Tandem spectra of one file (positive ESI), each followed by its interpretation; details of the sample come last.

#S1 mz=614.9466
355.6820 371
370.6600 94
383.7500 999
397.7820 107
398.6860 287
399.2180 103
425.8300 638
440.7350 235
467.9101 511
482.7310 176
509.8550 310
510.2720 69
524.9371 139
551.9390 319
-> Likely inorganic or metal-containing ion. tR 28.3 min.

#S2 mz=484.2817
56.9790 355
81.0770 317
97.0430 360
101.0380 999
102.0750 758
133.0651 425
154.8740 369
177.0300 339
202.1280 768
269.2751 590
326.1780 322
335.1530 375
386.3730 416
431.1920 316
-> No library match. Formula: undetermined. tR 28.1 min.

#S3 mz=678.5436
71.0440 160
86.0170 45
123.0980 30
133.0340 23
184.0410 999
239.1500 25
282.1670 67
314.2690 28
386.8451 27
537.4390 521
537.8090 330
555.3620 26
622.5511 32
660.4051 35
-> Ion formula probably C37H77NO7P+. This scan alone may not settle the call. tR 28.3 min.

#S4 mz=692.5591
86.0791 43
104.1060 329 C5H14NO+
184.0480 999
257.9120 21
258.2940 20
399.0620 22
508.9500 21
551.1271 34
568.4120 21
590.4080 20
632.9150 27
674.6420 102
674.9760 27
-> Probably PC O-30:0, C38H78NO7P, as [M+H]+. tR 28.2 min.

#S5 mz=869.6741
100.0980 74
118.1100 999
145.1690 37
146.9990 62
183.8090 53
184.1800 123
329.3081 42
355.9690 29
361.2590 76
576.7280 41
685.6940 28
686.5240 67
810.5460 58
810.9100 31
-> Tentatively the lipid PE 44:4 (C49H90NO8P, [M+NH4]+). tR 28.1 min.

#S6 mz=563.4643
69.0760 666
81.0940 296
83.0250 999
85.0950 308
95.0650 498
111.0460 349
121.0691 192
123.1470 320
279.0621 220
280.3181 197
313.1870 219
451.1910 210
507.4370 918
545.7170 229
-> Ion formula probably C33H64NaO5+. Another ion of the same compound would help confirm this. tR 28.2 min.

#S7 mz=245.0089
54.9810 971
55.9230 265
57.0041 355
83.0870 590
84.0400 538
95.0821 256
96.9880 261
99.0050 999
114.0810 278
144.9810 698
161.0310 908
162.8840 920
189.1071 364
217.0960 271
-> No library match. Formula: undetermined. tR 28.3 min.

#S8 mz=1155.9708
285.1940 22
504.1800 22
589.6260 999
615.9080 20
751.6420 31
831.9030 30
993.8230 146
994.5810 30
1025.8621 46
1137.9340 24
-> Ion formula probably C70H132NaO10+. Another ion of the same compound would help confirm this. Some main peaks are unassigned, so the spectrum may be mixed. tR 28.2 min.

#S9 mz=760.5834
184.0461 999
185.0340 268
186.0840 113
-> The ion is C42H83NO8P+. This scan alone may not settle the call. tR 28.1 min.

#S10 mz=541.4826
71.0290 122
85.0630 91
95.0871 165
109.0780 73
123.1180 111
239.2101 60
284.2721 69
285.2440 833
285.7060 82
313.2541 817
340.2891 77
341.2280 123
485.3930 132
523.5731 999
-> Ion formula probably C33H65O5+. Some main peaks are unassigned, so the spectrum may be mixed. tR 28.1 min.

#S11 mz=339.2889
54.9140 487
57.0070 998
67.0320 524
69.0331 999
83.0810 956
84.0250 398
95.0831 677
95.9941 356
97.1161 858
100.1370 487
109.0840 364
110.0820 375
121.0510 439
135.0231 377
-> Ion formula probably C21H39O3+. This scan alone may not settle the call. Some main peaks are unassigned, so the spectrum may be mixed. tR 28.3 min.

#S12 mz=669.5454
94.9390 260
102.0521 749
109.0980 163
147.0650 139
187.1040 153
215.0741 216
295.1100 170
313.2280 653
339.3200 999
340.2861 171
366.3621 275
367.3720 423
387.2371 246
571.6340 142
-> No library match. Formula: undetermined. tR 28.3 min.

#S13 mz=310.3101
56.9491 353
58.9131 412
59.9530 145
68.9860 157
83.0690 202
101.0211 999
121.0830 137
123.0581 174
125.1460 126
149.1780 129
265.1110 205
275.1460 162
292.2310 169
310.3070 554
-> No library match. Formula: undetermined. tR 28.2 min.

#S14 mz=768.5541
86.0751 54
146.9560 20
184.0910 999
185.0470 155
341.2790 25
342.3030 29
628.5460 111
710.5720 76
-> Ion formula probably C43H79NO8P+. Some main peaks are unassigned, so the spectrum may be mixed. tR 28.2 min.

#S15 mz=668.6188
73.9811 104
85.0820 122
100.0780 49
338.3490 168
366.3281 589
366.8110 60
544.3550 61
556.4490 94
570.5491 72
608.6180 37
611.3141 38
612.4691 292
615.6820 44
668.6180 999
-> Ion formula probably C41H82NO5+. tR 28.2 min.

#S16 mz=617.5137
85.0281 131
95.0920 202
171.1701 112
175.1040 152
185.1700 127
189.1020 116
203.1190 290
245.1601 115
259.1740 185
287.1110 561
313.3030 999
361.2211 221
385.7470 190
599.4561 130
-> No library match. Formula: undetermined. tR 28.2 min.

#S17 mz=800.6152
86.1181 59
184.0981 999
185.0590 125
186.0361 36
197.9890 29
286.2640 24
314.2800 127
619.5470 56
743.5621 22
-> Ion formula probably C45H87NO8P+. This scan alone may not settle the call. tR 28.3 min.

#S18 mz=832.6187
86.0971 139 C5H12N+
146.9461 197
184.1241 539
341.3190 51 C25H41+
489.2591 25
627.6221 101
649.6120 999 C42H81O4+ (C5H7NNaO3P lost)
773.5610 339
-> Ion formula probably C47H88NNaO7P+. Another ion of the same compound would help confirm this. tR 28.2 min.

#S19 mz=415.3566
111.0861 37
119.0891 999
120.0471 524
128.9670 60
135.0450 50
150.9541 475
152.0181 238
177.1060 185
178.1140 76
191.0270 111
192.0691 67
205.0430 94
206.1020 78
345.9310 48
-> The ion is C28H47O2+. This scan alone may not settle the call. Some main peaks are unassigned, so the spectrum may be mixed. tR 28.2 min.

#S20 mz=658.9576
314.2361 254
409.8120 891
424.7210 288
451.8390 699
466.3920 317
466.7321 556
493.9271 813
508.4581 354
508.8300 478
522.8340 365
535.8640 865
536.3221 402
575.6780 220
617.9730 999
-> Likely inorganic or metal-containing ion. tR 28.3 min.

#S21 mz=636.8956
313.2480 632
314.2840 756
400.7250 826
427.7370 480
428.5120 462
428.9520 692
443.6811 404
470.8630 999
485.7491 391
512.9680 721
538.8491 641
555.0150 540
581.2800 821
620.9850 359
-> Likely inorganic or metal-containing ion. tR 28.1 min.

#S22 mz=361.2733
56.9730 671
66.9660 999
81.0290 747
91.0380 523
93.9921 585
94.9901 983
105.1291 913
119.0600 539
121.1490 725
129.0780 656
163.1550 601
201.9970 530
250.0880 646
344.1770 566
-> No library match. Formula: undetermined. tR 28.2 min.

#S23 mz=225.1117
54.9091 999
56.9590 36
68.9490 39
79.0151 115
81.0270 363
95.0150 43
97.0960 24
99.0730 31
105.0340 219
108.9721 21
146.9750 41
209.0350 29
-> The ion is C12H17O4+. This scan alone may not settle the call. tR 28.3 min.

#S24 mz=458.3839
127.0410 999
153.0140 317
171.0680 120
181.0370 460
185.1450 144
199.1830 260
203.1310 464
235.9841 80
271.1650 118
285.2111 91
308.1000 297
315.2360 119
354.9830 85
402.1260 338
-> Ion formula probably C26H52NO5+. tR 28.3 min.

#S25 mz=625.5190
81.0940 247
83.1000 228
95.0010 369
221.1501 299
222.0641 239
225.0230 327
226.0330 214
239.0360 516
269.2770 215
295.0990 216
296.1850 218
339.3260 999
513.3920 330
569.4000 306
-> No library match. Formula: undetermined. tR 28.1 min.

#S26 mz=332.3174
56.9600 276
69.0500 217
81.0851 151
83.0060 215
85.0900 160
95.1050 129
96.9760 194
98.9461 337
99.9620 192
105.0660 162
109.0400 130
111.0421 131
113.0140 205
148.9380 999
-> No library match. Formula: undetermined. tR 28.3 min.

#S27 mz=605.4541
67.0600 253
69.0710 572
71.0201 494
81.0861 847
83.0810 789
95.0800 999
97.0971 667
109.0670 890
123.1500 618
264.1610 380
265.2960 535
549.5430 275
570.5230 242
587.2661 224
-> Ion formula probably C33H66O7P+. tR 28.2 min.

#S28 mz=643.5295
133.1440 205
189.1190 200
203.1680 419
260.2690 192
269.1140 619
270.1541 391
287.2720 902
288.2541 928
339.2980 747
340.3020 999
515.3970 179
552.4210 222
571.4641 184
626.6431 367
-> The ion is C41H71O5+. This scan alone may not settle the call. Some main peaks are unassigned, so the spectrum may be mixed. tR 28.1 min.

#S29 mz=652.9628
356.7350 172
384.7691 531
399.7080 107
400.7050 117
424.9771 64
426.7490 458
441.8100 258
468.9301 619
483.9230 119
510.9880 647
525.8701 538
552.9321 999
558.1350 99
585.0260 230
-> Likely inorganic or metal-containing ion. tR 28.3 min.

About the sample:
Source: Homo sapiens
Instrument: Orbitrap Eclipse
Method: MS/MS in quadrupole linear ion trap
Material: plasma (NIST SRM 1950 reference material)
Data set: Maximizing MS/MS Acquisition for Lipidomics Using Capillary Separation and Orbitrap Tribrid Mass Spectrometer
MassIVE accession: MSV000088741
